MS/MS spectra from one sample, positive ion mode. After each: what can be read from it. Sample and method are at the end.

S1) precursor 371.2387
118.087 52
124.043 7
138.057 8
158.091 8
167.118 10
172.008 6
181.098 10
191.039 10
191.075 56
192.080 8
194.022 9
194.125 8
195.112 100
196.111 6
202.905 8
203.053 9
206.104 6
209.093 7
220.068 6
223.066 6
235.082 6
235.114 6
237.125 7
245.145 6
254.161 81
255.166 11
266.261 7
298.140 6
By mass alone: 167.118 C9H15N2O+, 118.087 C5H12NO2+. It comes off at 0.3 min.

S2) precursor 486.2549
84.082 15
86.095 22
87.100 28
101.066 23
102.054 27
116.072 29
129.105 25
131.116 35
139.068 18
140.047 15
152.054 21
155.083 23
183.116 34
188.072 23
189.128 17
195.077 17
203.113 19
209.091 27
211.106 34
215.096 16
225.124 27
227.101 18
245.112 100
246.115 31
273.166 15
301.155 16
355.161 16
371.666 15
By mass alone: 102.054 C4H8NO2+, 86.095 C5H12N+. It comes off at 2.6 min.

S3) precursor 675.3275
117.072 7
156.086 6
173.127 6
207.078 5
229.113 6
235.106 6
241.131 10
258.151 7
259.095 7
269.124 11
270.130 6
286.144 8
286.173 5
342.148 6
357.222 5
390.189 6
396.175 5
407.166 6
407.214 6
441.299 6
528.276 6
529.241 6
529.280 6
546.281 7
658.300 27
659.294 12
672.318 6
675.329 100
Formula candidates: C30H51N4O11S+ (91% of fragment height). Neutral losses: NH3 to 658.300, C5H7NO3 to 546.281. It comes off at 2.7 min.

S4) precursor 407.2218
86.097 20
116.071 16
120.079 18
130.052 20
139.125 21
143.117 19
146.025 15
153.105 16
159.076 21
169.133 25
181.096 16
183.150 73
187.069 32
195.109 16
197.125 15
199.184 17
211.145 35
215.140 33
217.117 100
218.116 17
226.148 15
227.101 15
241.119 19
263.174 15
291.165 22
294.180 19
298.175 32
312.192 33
By mass alone: 116.071 C5H10NO2+, 86.097 C5H12N+. It comes off at 3.3 min.

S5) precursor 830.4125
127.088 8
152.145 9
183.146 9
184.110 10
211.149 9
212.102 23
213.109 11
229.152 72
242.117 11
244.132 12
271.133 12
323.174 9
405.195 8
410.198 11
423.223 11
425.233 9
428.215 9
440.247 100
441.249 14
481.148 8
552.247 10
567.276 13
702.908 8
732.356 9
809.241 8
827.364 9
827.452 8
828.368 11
C36H60N7O15+; most likely C36H59N7O15 as [M+H]+. No structure assigned. A better scan would help confirm this. It comes off at 3.8 min.
Peaks:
323.174 C20H23N2O2+
271.133 C17H19O3+
244.132 C15H18NO2+
242.117 C15H16NO2+
212.102 C9H14N3O3+

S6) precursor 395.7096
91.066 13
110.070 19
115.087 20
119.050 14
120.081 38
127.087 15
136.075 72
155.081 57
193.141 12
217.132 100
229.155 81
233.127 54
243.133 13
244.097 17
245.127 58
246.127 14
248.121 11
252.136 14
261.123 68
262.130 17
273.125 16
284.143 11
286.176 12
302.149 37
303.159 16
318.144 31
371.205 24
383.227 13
By mass alone: 120.081 C8H10N+, 115.087 C5H11N2O+. It comes off at 4.2 min.

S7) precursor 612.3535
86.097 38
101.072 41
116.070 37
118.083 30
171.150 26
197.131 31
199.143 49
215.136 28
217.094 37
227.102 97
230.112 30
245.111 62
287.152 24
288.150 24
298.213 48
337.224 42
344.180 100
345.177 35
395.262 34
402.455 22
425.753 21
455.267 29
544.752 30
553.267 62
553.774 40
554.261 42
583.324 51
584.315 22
By mass alone: 171.150 C9H19N2O+, 116.070 C5H10NO2+, 101.072 C4H9N2O+, 86.097 C5H12N+. It comes off at 4.5 min.

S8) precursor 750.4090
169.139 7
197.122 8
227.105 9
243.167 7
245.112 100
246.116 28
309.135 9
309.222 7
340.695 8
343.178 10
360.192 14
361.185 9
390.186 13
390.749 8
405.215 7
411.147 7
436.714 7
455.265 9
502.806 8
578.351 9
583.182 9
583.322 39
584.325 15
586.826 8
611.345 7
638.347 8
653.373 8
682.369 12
Not annotated. It comes off at 4.7 min.

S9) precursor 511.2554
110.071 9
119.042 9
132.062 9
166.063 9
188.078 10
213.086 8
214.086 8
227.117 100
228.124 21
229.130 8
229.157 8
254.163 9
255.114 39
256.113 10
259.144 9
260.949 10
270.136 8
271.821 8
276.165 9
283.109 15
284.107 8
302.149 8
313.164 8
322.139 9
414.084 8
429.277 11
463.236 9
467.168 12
C27H35N4O6+; most likely C27H34N4O6 as [M+H]+. No structure assigned. A better scan would help confirm this. It comes off at 4.7 min.
Peaks:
463.236 C26H31N4O4+
322.139 C15H20N3O5+
302.149 C16H20N3O3+
259.144 C15H19N2O2+
256.113 C19H14N+
255.114 C15H15N2O2+
254.163 C16H20N3+
229.157 C16H21O+
228.124 C11H18NO4+
227.117 C14H15N2O+
214.086 C13H12NO2+
213.086 C9H13N2O4+
166.063 C12H8N+
110.071 C5H8N3+

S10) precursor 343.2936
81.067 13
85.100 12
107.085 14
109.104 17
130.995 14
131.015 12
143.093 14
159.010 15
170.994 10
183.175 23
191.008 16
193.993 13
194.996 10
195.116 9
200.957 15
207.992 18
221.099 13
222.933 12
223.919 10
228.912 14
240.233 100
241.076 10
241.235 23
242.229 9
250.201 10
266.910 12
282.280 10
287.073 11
Tentative composition C19H39N2O3+. Some main peaks are unassigned, so the spectrum may be mixed. It comes off at 5.5 min.

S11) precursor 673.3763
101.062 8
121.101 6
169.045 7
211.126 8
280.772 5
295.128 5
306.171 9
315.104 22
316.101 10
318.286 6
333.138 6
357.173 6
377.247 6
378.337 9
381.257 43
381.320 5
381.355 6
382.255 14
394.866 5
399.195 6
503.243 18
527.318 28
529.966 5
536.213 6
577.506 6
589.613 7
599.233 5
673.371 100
C32H58NaO13+; most likely C32H58O13 as [M+Na]+. No structure assigned. It comes off at 6.9 min.
Peaks:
673.371 precursor
527.318 C26H48NaO9+
399.195 C18H32NaO8+
381.257 C20H38NaO5+
357.173 C14H29O10+
333.138 C11H25O11+
121.101 C9H13+
Possible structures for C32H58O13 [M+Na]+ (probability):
Rha-Rha-C10-C10, CCCCCCCC(CC(=O)O)OC(=O)CC(CCCCCCC)OC1OC(C)C(O)C(O)C1OC1OC(C)C(O)C(O)C1O: 0.38
CCCCCCCC(CC(=O)O)OC(=O)CC(CCCCCCC)OC1OC(C)C(O)C(OC2OC(C)C(O)C(O)C2O)C1O: 0.09
CCCCCC(C)C(CC(=O)O)OC(=O)CC(OC1OC(C)C(O)C(O)C1OC1OC(C)C(O)C(O)C1O)C(C)CCCCC: 0.06
CC1OC(OC2C(OCCCCCCCCCC(=O)OCCCCCCCCCC(=O)O)OC(C)C(O)C2O)C(O)C(O)C1O: 0.05
none of these: 0.42

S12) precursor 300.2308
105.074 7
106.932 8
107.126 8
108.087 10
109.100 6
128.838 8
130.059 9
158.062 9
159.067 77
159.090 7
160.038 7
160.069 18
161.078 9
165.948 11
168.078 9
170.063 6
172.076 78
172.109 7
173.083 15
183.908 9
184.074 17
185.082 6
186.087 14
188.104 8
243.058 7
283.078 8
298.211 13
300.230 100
C20H30NO+; most likely C20H29NO as [M+H]+. No structure assigned. A better scan would help confirm this. It comes off at 7.1 min.
Peaks:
300.230 precursor
172.076 C11H10NO+
109.100 C8H13+
Possible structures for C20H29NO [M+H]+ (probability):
2-Undecyl-4(1H)-quinolinone, CCCCCCCCCCCc1cc(=O)c2ccccc2[nH]1: 0.29
1-methyl-2-n-decylquinolin-4(1h)-one, CCCCCCCCCCc1cc(=O)c2ccccc2n1C: 0.04
none of these: 0.67

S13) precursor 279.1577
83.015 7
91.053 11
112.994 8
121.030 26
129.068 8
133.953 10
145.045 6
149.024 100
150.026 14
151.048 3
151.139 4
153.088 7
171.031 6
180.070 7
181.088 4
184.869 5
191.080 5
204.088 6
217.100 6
C16H23O4+; most likely C16H22O4 as [M+H]+. No structure assigned. It comes off at 7.4 min.
Peaks:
149.024 C8H5O3+
129.068 C10H9+
91.053 C7H7+
Possible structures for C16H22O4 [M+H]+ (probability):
Dibutyl phthalate, CCCCOC(=O)c1ccccc1C(=O)OCCCC: 0.30
Diisobutyl phthalate, CC(C)COC(=O)c1ccccc1C(=O)OCC(C)C: 0.04
none of these: 0.66

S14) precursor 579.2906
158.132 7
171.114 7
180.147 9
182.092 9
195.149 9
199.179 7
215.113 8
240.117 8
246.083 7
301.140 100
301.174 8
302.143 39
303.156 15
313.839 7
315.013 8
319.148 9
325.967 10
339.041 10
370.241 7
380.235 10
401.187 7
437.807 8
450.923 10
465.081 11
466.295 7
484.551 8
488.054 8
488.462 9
Tentative composition C32H44NaO8+. A better scan would help confirm this. It comes off at 7.4 min.
Peaks:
319.148 C16H24NaO5+
301.174 C17H26NaO3+

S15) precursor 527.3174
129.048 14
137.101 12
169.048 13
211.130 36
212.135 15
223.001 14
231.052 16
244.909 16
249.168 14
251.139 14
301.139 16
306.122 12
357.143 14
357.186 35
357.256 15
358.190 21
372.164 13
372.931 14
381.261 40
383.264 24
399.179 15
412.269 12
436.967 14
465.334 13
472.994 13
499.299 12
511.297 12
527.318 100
Ion formula C26H48NaO9+; adduct and structure open. A better scan would help confirm this. It comes off at 7.4 min.

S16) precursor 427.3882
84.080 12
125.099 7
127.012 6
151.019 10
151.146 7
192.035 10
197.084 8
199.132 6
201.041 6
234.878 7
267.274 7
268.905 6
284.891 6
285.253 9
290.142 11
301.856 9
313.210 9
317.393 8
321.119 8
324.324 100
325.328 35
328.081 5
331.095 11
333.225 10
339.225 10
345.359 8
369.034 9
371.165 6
C25H51N2O3+; most likely C25H50N2O3 as [M+H]+. No structure assigned. A better scan would help confirm this. It comes off at 7.4 min.
Peaks:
324.324 C21H42NO+
285.253 C16H33N2O2+
199.132 C11H19O3+
84.080 C5H10N+
Possible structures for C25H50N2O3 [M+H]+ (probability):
carboxymethyl-dimethyl-[3-(octadecanoylamino)propyl]azanium, CCCCCCCCCCCCCCCCCC(=O)NCCC[N+](C)(C)CC(=O)[O-]: 0.32
CC(C)CCCCCCCCCCCCCCC(=O)NCCC[N+](C)(C)CC(=O)[O-]: 0.06
none of these: 0.62

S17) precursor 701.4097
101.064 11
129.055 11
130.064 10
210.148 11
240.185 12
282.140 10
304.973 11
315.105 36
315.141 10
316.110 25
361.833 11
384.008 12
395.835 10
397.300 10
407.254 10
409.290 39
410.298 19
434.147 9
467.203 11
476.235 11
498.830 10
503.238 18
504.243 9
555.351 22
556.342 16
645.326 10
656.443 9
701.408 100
Tentative composition C34H62NaO13+. A better scan would help confirm this. It comes off at 7.6 min.

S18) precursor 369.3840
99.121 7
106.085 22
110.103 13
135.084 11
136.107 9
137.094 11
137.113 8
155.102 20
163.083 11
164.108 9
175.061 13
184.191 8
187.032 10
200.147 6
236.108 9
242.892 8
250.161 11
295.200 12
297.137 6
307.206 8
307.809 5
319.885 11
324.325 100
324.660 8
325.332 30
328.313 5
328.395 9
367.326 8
C23H49N2O+; most likely C23H48N2O as [M+H]+. No structure assigned. It comes off at 8.0 min.

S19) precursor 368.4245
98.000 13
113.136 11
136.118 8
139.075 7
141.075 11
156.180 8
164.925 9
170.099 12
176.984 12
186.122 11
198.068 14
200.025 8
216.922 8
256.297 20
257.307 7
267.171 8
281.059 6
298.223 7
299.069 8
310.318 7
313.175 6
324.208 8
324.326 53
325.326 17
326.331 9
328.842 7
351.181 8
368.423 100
Tentative composition C25H54N+. Some main peaks are unassigned, so the spectrum may be mixed. It comes off at 8.2 min.

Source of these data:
Sample origin: Pseudomonas aeruginosa
Mass spectrometer: maXis
Preparation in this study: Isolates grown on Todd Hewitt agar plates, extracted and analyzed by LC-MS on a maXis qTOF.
This injection: material: clinical isolate from cystic fibrosis patient; medium: Todd Hewitt agar
Dataset: CF Strains Todd Hewitt Agar
